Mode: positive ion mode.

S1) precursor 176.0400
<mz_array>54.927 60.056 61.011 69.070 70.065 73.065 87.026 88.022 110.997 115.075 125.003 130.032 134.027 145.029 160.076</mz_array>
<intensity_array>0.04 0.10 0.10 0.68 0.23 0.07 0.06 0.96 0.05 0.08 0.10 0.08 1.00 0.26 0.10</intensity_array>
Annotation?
No confident formula. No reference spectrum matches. RT = 1.9 min

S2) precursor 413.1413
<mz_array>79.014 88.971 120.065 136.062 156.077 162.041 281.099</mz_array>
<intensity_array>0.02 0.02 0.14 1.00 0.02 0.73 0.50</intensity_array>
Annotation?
Likely N6-Threonylcarbamoyladenosine, CC(O)C(NC(=O)Nc1ncnc2c1ncn2C1OC(CO)C(O)C1O)C(=O)O (C15H20N6O8, [M+H]+). Class: Purine nucleosides. (p = 0.76). RT = 2.0 min.
Possible structures for C15H20N6O8 [M+H]+ (probability): 0.76 N6-Threonylcarbamoyladenosine, CC(O)C(NC(=O)Nc1ncnc2c1ncn2C1OC(CO)C(O)C1O)C(=O)O; 0.24 something else
Fragment ions: 281.099: C10H13N6O4+ (piece *n1cnc2c(NC(=O)NC(C(=O)O)C(C)O)ncnc21); 162.041: C6H4N5O+; 136.062: C5H6N5+ protonated adenine; 120.065: C4H10NO3+ (piece *NC(C(=O)O)C(C)O)

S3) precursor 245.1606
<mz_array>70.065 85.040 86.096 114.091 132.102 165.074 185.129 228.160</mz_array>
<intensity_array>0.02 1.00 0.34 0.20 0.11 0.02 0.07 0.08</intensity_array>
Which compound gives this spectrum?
Tentative composition C10H21N4O3+. The call may need more than this one scan. (p = 0.68). RT = 2.0 min.
Fragment ions: 185.129: C9H17N2O2+ (CH4N2O lost); 132.102: C6H14NO2+ (C4H7N3O lost); 114.091: C6H12NO+ (C4H9N3O2 lost); 86.096: C5H12N+ (C5H9N3O3 lost); 85.040: C3H5N2O+ (C7H16N2O2 lost)

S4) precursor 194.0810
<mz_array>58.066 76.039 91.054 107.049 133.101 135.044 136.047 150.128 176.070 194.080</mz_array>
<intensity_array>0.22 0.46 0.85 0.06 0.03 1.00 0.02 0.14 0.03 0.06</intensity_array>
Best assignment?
Likely Phenylacetylglycine, O=C(O)CNC(=O)Cc1ccccc1 (C10H11NO3, [M+H]+). Class: Carboxylic acids and derivatives. (p = 0.90). RT = 2.0 min.
Possible structures for C10H11NO3 [M+H]+ (probability): 0.90 Phenylacetylglycine, O=C(O)CNC(=O)Cc1ccccc1; 0.10 something else
Fragment ions: 194.080: C10H12NO3+ (precursor); 135.044: C8H7O2+ (C2H5NO lost); 107.049: C7H7O+ (C3H5NO2 lost); 91.054: C7H7+ benzyl/tropylium; 76.039: C2H6NO2+ (C8H6O lost); 58.066: C3H8N+ (C7H4O3 lost)

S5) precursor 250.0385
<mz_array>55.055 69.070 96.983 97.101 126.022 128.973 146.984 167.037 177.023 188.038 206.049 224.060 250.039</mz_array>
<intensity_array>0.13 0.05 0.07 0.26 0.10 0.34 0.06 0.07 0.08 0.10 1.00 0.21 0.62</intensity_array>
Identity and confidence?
Reads as calcium adduct ion (CaC10H12NO4+). (p = 0.80). RT = 2.0 min

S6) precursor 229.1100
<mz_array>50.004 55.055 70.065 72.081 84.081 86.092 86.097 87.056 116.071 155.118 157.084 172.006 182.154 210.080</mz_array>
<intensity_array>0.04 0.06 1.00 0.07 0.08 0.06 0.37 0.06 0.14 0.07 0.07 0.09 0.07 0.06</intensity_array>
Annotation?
Low-mass fragments fit 155.118 C8H15N2O+, 87.056 C3H7N2O+, 86.097 C5H12N+, 84.081 C5H10N+, 72.081 C4H10N+, 70.065 C4H8N+, 55.055 C4H7+. Formula candidates: C11H18ClN2O+ (61% of fragment height). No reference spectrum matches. RT = 2.1 min

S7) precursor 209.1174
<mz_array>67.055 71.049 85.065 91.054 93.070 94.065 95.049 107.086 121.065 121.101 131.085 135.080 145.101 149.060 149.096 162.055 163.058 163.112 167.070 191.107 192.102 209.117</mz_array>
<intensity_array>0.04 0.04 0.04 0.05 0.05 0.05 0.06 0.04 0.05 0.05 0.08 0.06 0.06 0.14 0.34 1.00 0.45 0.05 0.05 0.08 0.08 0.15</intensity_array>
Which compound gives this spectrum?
Composition C12H17O3+; not identified further. Some main peaks are unassigned, so the spectrum may be mixed. RT = 2.1 min

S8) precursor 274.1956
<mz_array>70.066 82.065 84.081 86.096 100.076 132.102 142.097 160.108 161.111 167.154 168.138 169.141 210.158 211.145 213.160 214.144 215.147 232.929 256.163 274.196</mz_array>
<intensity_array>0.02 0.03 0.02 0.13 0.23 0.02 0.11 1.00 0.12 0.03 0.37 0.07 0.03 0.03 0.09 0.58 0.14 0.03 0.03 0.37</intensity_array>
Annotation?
Low-mass fragments fit 168.138 C10H18NO+, 142.097 C6H12N3O+, 100.076 C5H10NO+, 86.096 C5H12N+. No confident formula. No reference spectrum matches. RT = 2.1 min

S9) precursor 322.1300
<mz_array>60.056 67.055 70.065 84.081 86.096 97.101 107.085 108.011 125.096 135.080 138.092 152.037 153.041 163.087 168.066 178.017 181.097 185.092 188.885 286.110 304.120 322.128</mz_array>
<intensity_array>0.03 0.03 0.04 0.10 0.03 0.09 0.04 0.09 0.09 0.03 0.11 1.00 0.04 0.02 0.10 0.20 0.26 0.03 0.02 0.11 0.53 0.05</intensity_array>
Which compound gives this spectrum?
Neutral losses: H2O to 304.120. Low-mass fragments fit 168.066 C8H10NO3+, 138.092 C8H12NO+, 125.096 C8H13O+, 97.101 C7H13+, 84.081 C5H10N+. Formula candidates: C16H21ClN3O2+ (87% of fragment height); C13H24NO6S+ (87% of fragment height). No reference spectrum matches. RT = 2.2 min

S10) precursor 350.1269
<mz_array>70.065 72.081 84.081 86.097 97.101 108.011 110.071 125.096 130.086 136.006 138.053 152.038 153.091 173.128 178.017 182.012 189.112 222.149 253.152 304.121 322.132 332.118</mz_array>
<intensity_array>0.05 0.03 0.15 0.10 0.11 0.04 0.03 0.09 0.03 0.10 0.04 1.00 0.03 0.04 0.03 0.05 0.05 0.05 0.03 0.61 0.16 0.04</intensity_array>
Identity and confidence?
Neutral losses: CO to 322.132, CH2O2 to 304.121. Low-mass fragments fit 125.096 C8H13O+, 97.101 C7H13+, 86.097 C5H12N+, 84.081 C5H10N+, 70.065 C4H8N+. Formula candidates: C14H24NO7S+ (88% of fragment height). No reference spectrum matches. RT = 2.2 min

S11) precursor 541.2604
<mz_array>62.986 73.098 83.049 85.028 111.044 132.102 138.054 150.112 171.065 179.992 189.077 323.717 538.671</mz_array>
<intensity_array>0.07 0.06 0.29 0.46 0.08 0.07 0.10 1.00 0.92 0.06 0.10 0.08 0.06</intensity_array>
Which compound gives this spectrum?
Low-mass fragments fit 150.112 C6H16NO3+, 132.102 C6H14NO2+, 111.044 C6H7O2+, 85.028 C4H5O2+, 83.049 C5H7O+. No confident formula. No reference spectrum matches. RT = 2.2 min

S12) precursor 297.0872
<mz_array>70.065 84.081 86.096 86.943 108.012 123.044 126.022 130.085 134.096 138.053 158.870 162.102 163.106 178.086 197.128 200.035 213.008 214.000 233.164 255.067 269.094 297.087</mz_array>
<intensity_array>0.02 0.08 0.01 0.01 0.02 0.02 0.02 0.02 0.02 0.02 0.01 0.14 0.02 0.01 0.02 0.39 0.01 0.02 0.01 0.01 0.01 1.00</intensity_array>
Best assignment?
Likely formula C11H18N2O4S ([M+Na]+, ion C11H18N2NaO4S+). Class: Carboxylic acids and derivatives. This ion alone may not settle the call. (p = 0.75). RT = 2.3 min.
Fragment ions: 297.087: C11H18N2NaO4S+ (precursor); 200.035: C6H11NNaO3S+ (C5H7NO lost); 197.128: C10H17N2O2+ (CHNaO2S lost); 138.053: C5H9NNaO2+ (C6H9NO2S lost); 134.096: C9H12N+ (C2H6NNaO4S lost); 130.085: C6H12NO2+ (C5H6NNaO2S lost); 126.022: C2H8NO3S+ (C9H10NNaO lost); 123.044: C7H7O2+ (C4H11N2NaO2S lost); 108.012: C2H6NO2S+ (C9H12NNaO2 lost); 84.081: C5H10N+; 70.065: C4H8N+

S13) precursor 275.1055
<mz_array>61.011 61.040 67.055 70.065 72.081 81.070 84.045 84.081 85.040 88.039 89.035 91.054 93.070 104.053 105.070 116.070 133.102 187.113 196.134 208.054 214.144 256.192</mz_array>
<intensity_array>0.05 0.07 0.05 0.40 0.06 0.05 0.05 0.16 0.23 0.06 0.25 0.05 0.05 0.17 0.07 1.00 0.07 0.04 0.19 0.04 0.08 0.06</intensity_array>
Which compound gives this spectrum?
Likely formula C11H18N2O4S ([M+H]+, ion C11H19N2O4S+). Class: Carboxylic acids and derivatives. (p = 0.80). RT = 2.4 min.
Fragment ions: 196.134: C11H18NO2+ (HNO2S lost); 133.102: C10H13+ (CH6N2O4S lost); 116.070: C5H10NO2+ (C6H9NO2S lost); 105.070: C8H9+ (C3H10N2O4S lost); 104.053: C4H10NS+ (C7H9NO4 lost); 93.070: C7H9+ (C4H10N2O4S lost); 91.054: C7H7+ (C4H12N2O4S lost); 89.035: C2H5N2O2+ (C9H14O2S lost); 88.039: C3H6NO2+ (C8H13NO2S lost); 85.040: C3H5N2O+ (C8H14O3S lost); 84.081: C5H10N+ (C6H9NO4S lost); 84.045: C4H6NO+ (C7H13NO3S lost); 81.070: C6H9+ (C5H10N2O4S lost); 72.081: C4H10N+; 70.065: C4H8N+; 67.055: C5H7+; 61.011: C2H5S+

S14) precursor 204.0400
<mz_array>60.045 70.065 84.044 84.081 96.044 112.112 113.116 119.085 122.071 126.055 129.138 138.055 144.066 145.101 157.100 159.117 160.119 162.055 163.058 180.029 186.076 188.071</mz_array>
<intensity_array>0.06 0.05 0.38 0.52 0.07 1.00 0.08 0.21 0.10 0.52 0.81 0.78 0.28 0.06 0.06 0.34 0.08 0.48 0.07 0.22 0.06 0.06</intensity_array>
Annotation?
Low-mass fragments fit 138.055 C7H8NO2+, 126.055 C6H8NO2+, 96.044 C5H6NO+. No confident formula. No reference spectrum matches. RT = 2.4 min

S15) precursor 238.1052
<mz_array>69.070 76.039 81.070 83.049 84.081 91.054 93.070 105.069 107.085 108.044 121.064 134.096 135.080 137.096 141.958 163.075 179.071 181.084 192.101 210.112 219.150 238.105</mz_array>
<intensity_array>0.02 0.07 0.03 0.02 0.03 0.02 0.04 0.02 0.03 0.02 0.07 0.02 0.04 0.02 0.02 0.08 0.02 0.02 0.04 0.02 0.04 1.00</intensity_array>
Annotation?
Likely formula C10H17NO4 ([M+Na]+, ion C10H17NNaO4+). This ion alone may not settle the call. (p = 0.73). RT = 2.4 min.
Fragment ions: 238.105: C10H17NNaO4+ (precursor); 181.084: C8H14NaO3+ (C2H3NO lost); 179.071: C10H11O3+ (H6NNaO lost); 163.075: C10H11O2+ (H6NNaO2 lost); 137.096: C9H13O+ (CH4NNaO3 lost); 135.080: C9H11O+ (CH6NNaO3 lost); 134.096: C9H12N+ (CH5NaO4 lost); 121.064: C8H9O+ (C2H8NNaO3 lost); 108.044: C6H6NO+ (C4H11NaO3 lost); 107.085: C8H11+ (C2H6NNaO4 lost); 105.069: C8H9+ (C2H8NNaO4 lost); 93.070: C7H9+ (C3H8NNaO4 lost); 91.054: C7H7+ (C3H10NNaO4 lost); 84.081: C5H10N+ (C5H7NaO4 lost); 83.049: C5H7O+ (C5H10NNaO3 lost); 81.070: C6H9+ (C4H8NNaO4 lost); 76.039: C2H6NO2+ (C8H11NaO2 lost); 69.070: C5H9+ (C5H8NNaO4 lost)

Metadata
Source: Mus musculus
Instrument: Q Exactive
Time: pre sleep deprivation
Extract: methanol-water (1:1)
Latitude and longitude as deposited: 42.06 N, 87.67 W
Material: stool
Treatment: MV
Method: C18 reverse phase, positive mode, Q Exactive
Strain: C57BL/6N
Sleep: ad libitum
Data set: ONR Primary - Stool
